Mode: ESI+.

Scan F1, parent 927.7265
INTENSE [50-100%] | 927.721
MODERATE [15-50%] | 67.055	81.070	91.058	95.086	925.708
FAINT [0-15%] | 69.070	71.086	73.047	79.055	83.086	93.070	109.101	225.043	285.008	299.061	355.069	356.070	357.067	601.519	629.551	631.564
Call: Tentative composition C59H98NaO6+. RT = 308 s

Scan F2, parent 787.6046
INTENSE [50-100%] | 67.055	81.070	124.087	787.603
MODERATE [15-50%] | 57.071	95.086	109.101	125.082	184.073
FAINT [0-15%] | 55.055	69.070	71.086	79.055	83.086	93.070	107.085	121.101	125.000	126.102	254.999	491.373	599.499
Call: Tentative composition C44H85NO8P+. The selected precursor is its M+1 isotope peak. RT = 312 s

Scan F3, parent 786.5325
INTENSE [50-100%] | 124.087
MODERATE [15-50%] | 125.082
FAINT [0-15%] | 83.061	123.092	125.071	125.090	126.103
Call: By mass alone: 126.103 C6H12N3+, 125.082 C5H9N4+, 124.087 C6H10N3+. RT = 315 s

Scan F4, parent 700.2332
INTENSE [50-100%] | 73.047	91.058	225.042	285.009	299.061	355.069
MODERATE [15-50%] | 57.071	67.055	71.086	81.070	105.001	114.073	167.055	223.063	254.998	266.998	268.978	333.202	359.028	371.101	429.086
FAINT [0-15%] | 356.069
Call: Likely siloxane background ion. RT = 316 s

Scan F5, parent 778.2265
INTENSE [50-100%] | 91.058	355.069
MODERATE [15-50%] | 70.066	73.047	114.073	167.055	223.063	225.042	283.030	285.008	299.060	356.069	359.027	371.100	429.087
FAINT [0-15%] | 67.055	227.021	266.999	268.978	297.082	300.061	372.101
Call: Likely siloxane background ion. RT = 319 s

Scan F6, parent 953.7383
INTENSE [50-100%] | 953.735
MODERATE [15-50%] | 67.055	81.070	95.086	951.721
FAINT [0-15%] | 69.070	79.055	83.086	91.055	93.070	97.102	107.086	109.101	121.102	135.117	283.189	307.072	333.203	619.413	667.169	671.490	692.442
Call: By mass alone: 95.086 C7H11+, 81.070 C6H9+, 67.055 C5H7+. RT = 319 s

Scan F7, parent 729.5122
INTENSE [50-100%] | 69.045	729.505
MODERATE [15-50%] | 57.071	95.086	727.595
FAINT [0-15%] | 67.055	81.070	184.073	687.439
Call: By mass alone: 95.086 C7H11+, 69.045 C3H5N2+, 57.071 C4H9+. RT = 319 s

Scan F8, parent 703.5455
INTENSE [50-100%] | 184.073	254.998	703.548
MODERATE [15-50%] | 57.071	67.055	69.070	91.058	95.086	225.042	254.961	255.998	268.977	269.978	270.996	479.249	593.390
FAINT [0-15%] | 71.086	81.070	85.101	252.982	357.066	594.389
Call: By mass alone: 95.086 C7H11+, 69.070 C5H9+, 67.055 C5H7+. RT = 320 s

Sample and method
Instrument: Q Exactive Plus
Sample: run type: pooled QC; method: C8 column, positive mode, Q Exactive Plus
Dataset: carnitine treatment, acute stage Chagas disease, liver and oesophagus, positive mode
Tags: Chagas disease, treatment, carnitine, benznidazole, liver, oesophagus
